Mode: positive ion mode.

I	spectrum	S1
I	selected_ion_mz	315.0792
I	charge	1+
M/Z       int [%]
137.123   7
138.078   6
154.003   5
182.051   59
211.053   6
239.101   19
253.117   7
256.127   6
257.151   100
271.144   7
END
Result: Composition C10H16N2NaO8+; not identified further. A better scan would help confirm this. Some main peaks are unassigned, so the spectrum may be mixed. Retention time: 3.3 min.

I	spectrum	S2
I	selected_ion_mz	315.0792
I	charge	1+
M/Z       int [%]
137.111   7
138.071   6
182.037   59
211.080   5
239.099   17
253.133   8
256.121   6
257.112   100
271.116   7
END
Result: Best ion formula, uncertain: C10H16N2NaO8+. A better scan would help confirm this. Some main peaks are unassigned, so the spectrum may be mixed. Retention time: 3.4 min.

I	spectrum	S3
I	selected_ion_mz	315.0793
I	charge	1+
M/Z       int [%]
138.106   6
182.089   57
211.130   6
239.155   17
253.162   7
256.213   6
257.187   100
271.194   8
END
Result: Best ion formula, uncertain: C10H16N2NaO8+. A better scan would help confirm this. Some main peaks are unassigned, so the spectrum may be mixed. Retention time: 3.5 min.

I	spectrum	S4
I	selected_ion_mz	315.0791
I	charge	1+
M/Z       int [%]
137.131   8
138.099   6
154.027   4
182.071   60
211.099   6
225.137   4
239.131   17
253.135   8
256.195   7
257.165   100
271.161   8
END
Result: Best ion formula, uncertain: C10H16N2NaO8+. A better scan would help confirm this. Some main peaks are unassigned, so the spectrum may be mixed. Retention time: 3.4 min.

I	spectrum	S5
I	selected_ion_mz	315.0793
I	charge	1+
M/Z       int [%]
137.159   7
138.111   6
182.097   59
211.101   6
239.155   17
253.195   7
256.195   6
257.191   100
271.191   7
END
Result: Best ion formula, uncertain: C10H16N2NaO8+. A better scan would help confirm this. Some main peaks are unassigned, so the spectrum may be mixed. Retention time: 3.5 min.

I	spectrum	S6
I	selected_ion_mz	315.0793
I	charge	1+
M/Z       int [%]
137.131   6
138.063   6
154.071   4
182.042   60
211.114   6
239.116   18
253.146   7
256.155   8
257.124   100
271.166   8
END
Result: Best ion formula, uncertain: C10H16N2NaO8+. A better scan would help confirm this. Some main peaks are unassigned, so the spectrum may be mixed. Retention time: 3.6 min.

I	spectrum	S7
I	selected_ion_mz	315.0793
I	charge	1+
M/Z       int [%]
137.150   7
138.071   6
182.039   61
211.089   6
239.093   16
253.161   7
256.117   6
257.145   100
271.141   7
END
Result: Best ion formula, uncertain: C10H16N2NaO8+. A better scan would help confirm this. Some main peaks are unassigned, so the spectrum may be mixed. Retention time: 3.6 min.

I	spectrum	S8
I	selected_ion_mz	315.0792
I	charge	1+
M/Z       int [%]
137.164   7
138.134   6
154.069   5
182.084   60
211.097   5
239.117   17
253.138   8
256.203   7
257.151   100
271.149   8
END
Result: Composition C10H16N2NaO8+; not identified further. A better scan would help confirm this. Some main peaks are unassigned, so the spectrum may be mixed. Retention time: 3.6 min.

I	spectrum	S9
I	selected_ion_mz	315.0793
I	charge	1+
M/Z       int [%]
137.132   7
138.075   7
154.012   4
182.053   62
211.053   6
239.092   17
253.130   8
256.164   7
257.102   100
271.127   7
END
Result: Best ion formula, uncertain: C10H16N2NaO8+. A better scan would help confirm this. Some main peaks are unassigned, so the spectrum may be mixed. Retention time: 3.4 min.

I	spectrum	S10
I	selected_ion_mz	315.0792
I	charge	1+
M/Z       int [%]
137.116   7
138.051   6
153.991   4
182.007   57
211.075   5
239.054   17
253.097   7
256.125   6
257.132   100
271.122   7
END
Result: Best ion formula, uncertain: C10H16N2NaO8+. A better scan would help confirm this. Some main peaks are unassigned, so the spectrum may be mixed. Retention time: 3.4 min.

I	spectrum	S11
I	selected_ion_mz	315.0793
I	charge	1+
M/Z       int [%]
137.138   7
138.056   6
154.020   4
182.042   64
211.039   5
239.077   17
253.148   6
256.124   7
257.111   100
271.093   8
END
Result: Composition C10H16N2NaO8+; not identified further. A better scan would help confirm this. Some main peaks are unassigned, so the spectrum may be mixed. Retention time: 3.3 min.

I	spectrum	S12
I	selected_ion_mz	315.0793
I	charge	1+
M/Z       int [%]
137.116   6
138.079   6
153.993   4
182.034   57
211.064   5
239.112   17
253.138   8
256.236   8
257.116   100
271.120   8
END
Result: Best ion formula, uncertain: C10H16N2NaO8+. A better scan would help confirm this. Some main peaks are unassigned, so the spectrum may be mixed. Retention time: 3.6 min.

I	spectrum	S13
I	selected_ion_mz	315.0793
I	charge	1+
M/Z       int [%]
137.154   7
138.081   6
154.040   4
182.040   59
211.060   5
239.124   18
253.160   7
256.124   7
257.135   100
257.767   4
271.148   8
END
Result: Best ion formula, uncertain: C10H16N2NaO8+. A better scan would help confirm this. Some main peaks are unassigned, so the spectrum may be mixed. Retention time: 3.5 min.

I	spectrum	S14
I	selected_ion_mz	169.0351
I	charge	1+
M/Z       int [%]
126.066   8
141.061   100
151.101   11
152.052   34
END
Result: Best ion formula, uncertain: C5H5N4O3+. A better scan would help confirm this. Some main peaks are unassigned, so the spectrum may be mixed. Retention time: 3.6 min.

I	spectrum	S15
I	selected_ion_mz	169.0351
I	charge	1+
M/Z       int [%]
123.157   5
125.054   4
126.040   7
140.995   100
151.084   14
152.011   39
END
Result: Best ion formula, uncertain: C5H5N4O3+. A better scan would help confirm this. Some main peaks are unassigned, so the spectrum may be mixed. Retention time: 3.7 min.

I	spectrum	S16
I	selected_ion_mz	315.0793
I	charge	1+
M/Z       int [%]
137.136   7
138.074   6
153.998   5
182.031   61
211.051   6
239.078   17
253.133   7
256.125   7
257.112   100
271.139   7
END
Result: Best ion formula, uncertain: C10H16N2NaO8+. A better scan would help confirm this. Some main peaks are unassigned, so the spectrum may be mixed. Retention time: 3.5 min.

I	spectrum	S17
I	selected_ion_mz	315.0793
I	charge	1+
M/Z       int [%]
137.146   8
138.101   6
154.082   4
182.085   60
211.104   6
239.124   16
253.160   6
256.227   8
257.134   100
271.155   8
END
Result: Best ion formula, uncertain: C10H16N2NaO8+. A better scan would help confirm this. Some main peaks are unassigned, so the spectrum may be mixed. Retention time: 3.4 min.

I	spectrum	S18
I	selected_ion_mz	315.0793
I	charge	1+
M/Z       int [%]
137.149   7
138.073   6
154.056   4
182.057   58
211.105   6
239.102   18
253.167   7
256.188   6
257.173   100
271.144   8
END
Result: Best ion formula, uncertain: C10H16N2NaO8+. A better scan would help confirm this. Some main peaks are unassigned, so the spectrum may be mixed. Retention time: 3.3 min.

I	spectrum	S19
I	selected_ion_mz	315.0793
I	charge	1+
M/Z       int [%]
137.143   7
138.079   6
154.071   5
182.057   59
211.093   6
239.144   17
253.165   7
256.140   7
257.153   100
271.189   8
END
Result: Best ion formula, uncertain: C10H16N2NaO8+. A better scan would help confirm this. Some main peaks are unassigned, so the spectrum may be mixed. Retention time: 3.6 min.

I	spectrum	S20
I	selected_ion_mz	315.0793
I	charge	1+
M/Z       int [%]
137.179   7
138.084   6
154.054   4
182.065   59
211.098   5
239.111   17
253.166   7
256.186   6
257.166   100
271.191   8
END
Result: Composition C10H16N2NaO8+; not identified further. A better scan would help confirm this. Some main peaks are unassigned, so the spectrum may be mixed. Retention time: 3.4 min.

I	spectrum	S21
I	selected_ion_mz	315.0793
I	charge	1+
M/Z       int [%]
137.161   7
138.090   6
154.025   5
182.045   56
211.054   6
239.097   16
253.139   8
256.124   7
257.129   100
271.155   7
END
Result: Best ion formula, uncertain: C10H16N2NaO8+. A better scan would help confirm this. Some main peaks are unassigned, so the spectrum may be mixed. Retention time: 3.5 min.

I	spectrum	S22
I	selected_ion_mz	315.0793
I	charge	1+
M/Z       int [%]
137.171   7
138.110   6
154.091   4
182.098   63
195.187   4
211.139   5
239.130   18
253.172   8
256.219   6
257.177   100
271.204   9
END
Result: Best ion formula, uncertain: C10H16N2NaO8+. A better scan would help confirm this. Some main peaks are unassigned, so the spectrum may be mixed. Retention time: 3.3 min.

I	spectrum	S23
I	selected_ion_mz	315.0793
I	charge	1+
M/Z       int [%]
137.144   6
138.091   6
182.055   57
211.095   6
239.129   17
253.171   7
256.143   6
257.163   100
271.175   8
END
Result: Best ion formula, uncertain: C10H16N2NaO8+. A better scan would help confirm this. Some main peaks are unassigned, so the spectrum may be mixed. Retention time: 3.5 min.

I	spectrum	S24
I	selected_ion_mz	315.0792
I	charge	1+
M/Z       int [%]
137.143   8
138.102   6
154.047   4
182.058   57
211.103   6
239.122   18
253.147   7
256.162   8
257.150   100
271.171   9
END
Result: Best ion formula, uncertain: C10H16N2NaO8+. A better scan would help confirm this. Some main peaks are unassigned, so the spectrum may be mixed. Retention time: 3.6 min.

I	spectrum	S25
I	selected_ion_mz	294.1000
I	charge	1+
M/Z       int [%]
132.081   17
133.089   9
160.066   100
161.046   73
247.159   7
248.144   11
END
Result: Best ion formula, uncertain: C12H13FN5O3+. Estimated probability 0.53. Retention time: 3.5 min.
Structure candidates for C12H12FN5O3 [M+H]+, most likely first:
- N#Cc1cn(C2OC(CO)C(O)C2F)c2ncnc(N)c12 0.14
- none of these 0.86

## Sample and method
Organism or sample type: Homo sapiens
Mass spectrometer: LTQ Orbitrap Velos (Thermo Scientific)
Study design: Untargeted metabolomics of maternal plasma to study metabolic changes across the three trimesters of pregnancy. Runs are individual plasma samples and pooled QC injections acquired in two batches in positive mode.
Run details: material: maternal plasma
Project: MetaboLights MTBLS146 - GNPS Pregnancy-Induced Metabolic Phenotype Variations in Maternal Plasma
Tags: Homo sapiens
